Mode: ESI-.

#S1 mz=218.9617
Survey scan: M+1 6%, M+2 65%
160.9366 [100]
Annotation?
The ion is C8H5Cl2O3-. This scan alone may not settle the call. Some main peaks are unassigned, so the spectrum may be mixed. tR 40.6 min. CE 35.

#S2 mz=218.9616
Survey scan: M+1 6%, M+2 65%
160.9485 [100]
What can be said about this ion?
Tentative composition C8H5Cl2O3-. Some main peaks are unassigned, so the spectrum may be mixed. tR 40.5 min. CE 35.

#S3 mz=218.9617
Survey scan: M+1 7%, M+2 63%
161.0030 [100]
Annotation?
Tentative composition C8H5Cl2O3-. This scan alone may not settle the call. Some main peaks are unassigned, so the spectrum may be mixed. tR 40.9 min. CE 35.

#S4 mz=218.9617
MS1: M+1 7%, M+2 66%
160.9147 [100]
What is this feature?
The ion is C8H5Cl2O3-. This scan alone may not settle the call. Some main peaks are unassigned, so the spectrum may be mixed. tR 40.9 min. CE 35.

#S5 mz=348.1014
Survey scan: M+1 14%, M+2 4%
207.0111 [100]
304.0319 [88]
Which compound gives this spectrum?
Tentatively Ampicillin, CC1(C)SC2C(NC(=O)C(N)c3ccccc3)C(=O)N2C1C(=O)O or a related isomer (C16H19N3O4S, [M-H]-). This scan alone may not settle the call. Estimated probability 0.68. tR 40.7 min. CE 35.
Ranked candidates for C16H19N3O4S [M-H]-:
- Ampicillin, CC1(C)SC2C(NC(=O)C(N)c3ccccc3)C(=O)N2C1C(=O)O (0.68)
- Penicillin T, CC1(C)SC2C(NC(=O)Cc3ccc(N)cc3)C(=O)N2C1C(=O)O (0.03)
- something else (0.29)
Peaks:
- 207.0111 C10H7O3S-

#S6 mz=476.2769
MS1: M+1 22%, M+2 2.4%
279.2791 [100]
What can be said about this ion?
The ion is C23H43NO7P-. This scan alone may not settle the call. tR 40.6 min. CE 35.

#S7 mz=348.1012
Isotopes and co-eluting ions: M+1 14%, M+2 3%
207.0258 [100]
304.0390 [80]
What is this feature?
Tentatively Ampicillin, CC1(C)SC2C(NC(=O)C(N)c3ccccc3)C(=O)N2C1C(=O)O or a related isomer (C16H19N3O4S, [M-H]-). This scan alone may not settle the call. Estimated probability 0.68. tR 40.7 min. CE 35.
Ranked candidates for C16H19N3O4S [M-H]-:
- Ampicillin, CC1(C)SC2C(NC(=O)C(N)c3ccccc3)C(=O)N2C1C(=O)O (0.68)
- Penicillin T, CC1(C)SC2C(NC(=O)Cc3ccc(N)cc3)C(=O)N2C1C(=O)O (0.03)
- something else (0.29)
Peaks:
- 304.0390 C13H10N3O4S-

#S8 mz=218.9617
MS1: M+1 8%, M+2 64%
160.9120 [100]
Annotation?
The ion is C8H5Cl2O3-. This scan alone may not settle the call. Some main peaks are unassigned, so the spectrum may be mixed. tR 41.0 min. CE 35.

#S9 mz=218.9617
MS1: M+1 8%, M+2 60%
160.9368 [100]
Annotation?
The ion is C8H5Cl2O3-. This scan alone may not settle the call. Some main peaks are unassigned, so the spectrum may be mixed. tR 40.5 min. CE 35.

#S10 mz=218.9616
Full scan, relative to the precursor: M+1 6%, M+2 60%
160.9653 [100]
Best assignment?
The ion is C8H5Cl2O3-. Some main peaks are unassigned, so the spectrum may be mixed. tR 40.7 min. CE 35.

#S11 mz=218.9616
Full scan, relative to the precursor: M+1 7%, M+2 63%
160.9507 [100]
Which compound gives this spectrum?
Tentative composition C8H5Cl2O3-. Some main peaks are unassigned, so the spectrum may be mixed. tR 40.8 min. CE 35.

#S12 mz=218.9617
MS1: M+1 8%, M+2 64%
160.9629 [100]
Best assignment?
Tentative composition C8H5Cl2O3-. Some main peaks are unassigned, so the spectrum may be mixed. tR 41.0 min. CE 35.

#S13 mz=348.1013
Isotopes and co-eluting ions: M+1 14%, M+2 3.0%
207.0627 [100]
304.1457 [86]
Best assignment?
Tentative composition C16H18N3O4S-. This scan alone may not settle the call. Some main peaks are unassigned, so the spectrum may be mixed. tR 40.7 min. CE 35.

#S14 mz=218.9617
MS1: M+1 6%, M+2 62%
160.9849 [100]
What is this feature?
Tentative composition C8H5Cl2O3-. This scan alone may not settle the call. Some main peaks are unassigned, so the spectrum may be mixed. tR 40.6 min. CE 35.

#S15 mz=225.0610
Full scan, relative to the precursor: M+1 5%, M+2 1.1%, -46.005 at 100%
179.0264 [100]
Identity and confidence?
Tentative composition C7H13O8-. Some main peaks are unassigned, so the spectrum may be mixed. tR 40.6 min. CE 35.

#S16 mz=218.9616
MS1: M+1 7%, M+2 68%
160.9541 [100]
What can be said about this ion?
The ion is C8H5Cl2O3-. Some main peaks are unassigned, so the spectrum may be mixed. tR 41.0 min. CE 35.

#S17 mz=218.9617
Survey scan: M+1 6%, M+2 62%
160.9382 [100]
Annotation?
The ion is C8H5Cl2O3-. This scan alone may not settle the call. Some main peaks are unassigned, so the spectrum may be mixed. tR 40.6 min. CE 35.

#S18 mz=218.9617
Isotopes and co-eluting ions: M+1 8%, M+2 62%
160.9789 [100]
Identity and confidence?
Tentative composition C8H5Cl2O3-. Some main peaks are unassigned, so the spectrum may be mixed. tR 40.9 min. CE 35.

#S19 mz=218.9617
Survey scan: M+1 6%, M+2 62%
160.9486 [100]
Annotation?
Tentative composition C8H5Cl2O3-. Some main peaks are unassigned, so the spectrum may be mixed. tR 40.6 min. CE 35.

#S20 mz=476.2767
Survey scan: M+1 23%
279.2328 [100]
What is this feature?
Probably LPE 18:2, C23H44NO7P, as [M-H]-. This scan alone may not settle the call. Estimated probability 0.73. tR 40.5 min. CE 35.
Peaks:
- 279.2328 C18H31O2-

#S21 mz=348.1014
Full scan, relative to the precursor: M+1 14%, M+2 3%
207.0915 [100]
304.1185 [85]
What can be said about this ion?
Tentatively Ampicillin, CC1(C)SC2C(NC(=O)C(N)c3ccccc3)C(=O)N2C1C(=O)O or a related isomer (C16H19N3O4S, [M-H]-). This scan alone may not settle the call. Estimated probability 0.56. tR 40.5 min. CE 35.
Ranked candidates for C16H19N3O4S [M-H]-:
- Ampicillin, CC1(C)SC2C(NC(=O)C(N)c3ccccc3)C(=O)N2C1C(=O)O (0.56)
- CC1(C)SC2CN(NC(=O)Cc3ccccc3)C(=O)N2C1C(=O)O (0.06)
- Penicillin T, CC1(C)SC2C(NC(=O)Cc3ccc(N)cc3)C(=O)N2C1C(=O)O (0.06)
- cephradine, CC1=C(C(=O)O)N2C(=O)C(NC(=O)C(N)C3=CCC=CC3)C2SC1 (0.04)
- something else (0.28)
Peaks:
- 207.0915 C14H11N2-

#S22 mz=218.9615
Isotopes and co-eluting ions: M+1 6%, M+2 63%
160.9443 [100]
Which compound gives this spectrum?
Tentative composition C8H5Cl2O3-. This scan alone may not settle the call. Some main peaks are unassigned, so the spectrum may be mixed. tR 40.7 min. CE 35.

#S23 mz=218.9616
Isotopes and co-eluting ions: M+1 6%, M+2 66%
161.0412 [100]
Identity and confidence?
Tentative composition C8H5Cl2O3-. This scan alone may not settle the call. Some main peaks are unassigned, so the spectrum may be mixed. tR 40.8 min. CE 35.

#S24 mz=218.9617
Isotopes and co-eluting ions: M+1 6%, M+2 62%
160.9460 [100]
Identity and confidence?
Tentative composition C8H5Cl2O3-. This scan alone may not settle the call. Some main peaks are unassigned, so the spectrum may be mixed. tR 40.9 min. CE 35.

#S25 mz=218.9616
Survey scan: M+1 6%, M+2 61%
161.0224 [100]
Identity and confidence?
Tentative composition C8H5Cl2O3-. This scan alone may not settle the call. Some main peaks are unassigned, so the spectrum may be mixed. tR 40.8 min. CE 35.

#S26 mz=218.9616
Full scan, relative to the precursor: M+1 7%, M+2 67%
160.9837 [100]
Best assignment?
Tentative composition C8H5Cl2O3-. Some main peaks are unassigned, so the spectrum may be mixed. tR 40.7 min. CE 35.

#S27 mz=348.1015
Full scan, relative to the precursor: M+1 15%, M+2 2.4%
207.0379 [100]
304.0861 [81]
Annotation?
Tentatively Ampicillin, CC1(C)SC2C(NC(=O)C(N)c3ccccc3)C(=O)N2C1C(=O)O or a related isomer (C16H19N3O4S, [M-H]-). This scan alone may not settle the call. Estimated probability 0.56. tR 40.6 min. CE 35.
Ranked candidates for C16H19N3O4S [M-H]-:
- Ampicillin, CC1(C)SC2C(NC(=O)C(N)c3ccccc3)C(=O)N2C1C(=O)O (0.56)
- CC1(C)SC2CN(NC(=O)Cc3ccccc3)C(=O)N2C1C(=O)O (0.06)
- Penicillin T, CC1(C)SC2C(NC(=O)Cc3ccc(N)cc3)C(=O)N2C1C(=O)O (0.06)
- cephradine, CC1=C(C(=O)O)N2C(=O)C(NC(=O)C(N)C3=CCC=CC3)C2SC1 (0.04)
- something else (0.28)

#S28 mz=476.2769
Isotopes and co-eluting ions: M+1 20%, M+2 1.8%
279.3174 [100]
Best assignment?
The ion is C23H43NO7P-. This scan alone may not settle the call. Some main peaks are unassigned, so the spectrum may be mixed. tR 40.6 min. CE 35.

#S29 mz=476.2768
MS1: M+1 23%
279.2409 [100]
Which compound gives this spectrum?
The ion is C23H43NO7P-. This scan alone may not settle the call. tR 40.5 min. CE 35.

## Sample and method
Listed for the study as a whole: Jatropha curcas, blank sample
Instrument: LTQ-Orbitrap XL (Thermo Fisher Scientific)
Sample metadata: dev stage: stage 3; isolate: KDRI2022_SE15_JC0003; organism: Jatropha curcas
Dataset: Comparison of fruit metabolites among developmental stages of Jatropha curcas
